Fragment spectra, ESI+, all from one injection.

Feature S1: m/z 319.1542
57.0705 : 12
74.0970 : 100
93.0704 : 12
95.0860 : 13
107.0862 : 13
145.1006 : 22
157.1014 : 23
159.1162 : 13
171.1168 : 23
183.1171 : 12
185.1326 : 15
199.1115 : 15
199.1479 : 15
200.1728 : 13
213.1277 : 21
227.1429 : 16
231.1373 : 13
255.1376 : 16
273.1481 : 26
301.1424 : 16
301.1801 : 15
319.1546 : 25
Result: The ion is C18H23O5+. RT 416 s.

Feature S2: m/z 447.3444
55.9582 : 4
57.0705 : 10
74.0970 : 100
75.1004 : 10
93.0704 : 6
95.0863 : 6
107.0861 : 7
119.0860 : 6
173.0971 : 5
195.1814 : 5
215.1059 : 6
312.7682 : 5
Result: Low-mass fragments fit 119.0860 C9H11+, 107.0861 C8H11+, 95.0863 C7H11+, 93.0704 C7H9+, 74.0970 C4H12N+, 57.0705 C4H9+. RT 434 s.

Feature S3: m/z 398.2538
57.0706 : 12 <C4H9+>
70.0656 : 4
74.0971 : 84 <C4H12N+>
88.0763 : 29 <C4H10NO+>
106.0866 : 43 <C4H12NO2+>
111.0441 : 4 <C6H7O2+>
153.0543 : 11 <C8H9O3+>
181.0499 : 19 <C9H9O4+>
188.0922 : 4 <C8H14NO4+>
191.1067 : 15 <C12H15O2+>
209.1172 : 56 <C12H17O3+>
219.1015 : 8
237.1122 : 100 <C13H17O4+>
265.1798 : 4
293.1738 : 12
324.1791 : 11
342.1926 : 4 <C17H28NO6+>
380.2440 : 11 <C21H34NO5+>
398.2557 : 12 <precursor>
Result: C21H36NO6+; most likely C21H35NO6 as [M+H]+. No structure assigned. RT 423 s.

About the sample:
Source given for the study: environmental samples
Acquired on: Q Exactive HF
Preparation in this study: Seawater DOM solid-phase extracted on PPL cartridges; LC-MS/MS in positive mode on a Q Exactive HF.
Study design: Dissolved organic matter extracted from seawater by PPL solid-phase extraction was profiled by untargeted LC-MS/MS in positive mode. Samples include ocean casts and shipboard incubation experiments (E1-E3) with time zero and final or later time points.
Run details: extract: PPL solid-phase extraction; material: seawater dissolved organic matter; setting: ocean cast 12; method: LC-MS/MS positive mode, Q Exactive HF
Data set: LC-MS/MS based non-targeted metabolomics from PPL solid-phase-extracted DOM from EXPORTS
Keywords: DOM, LC-MS/MS
Accession: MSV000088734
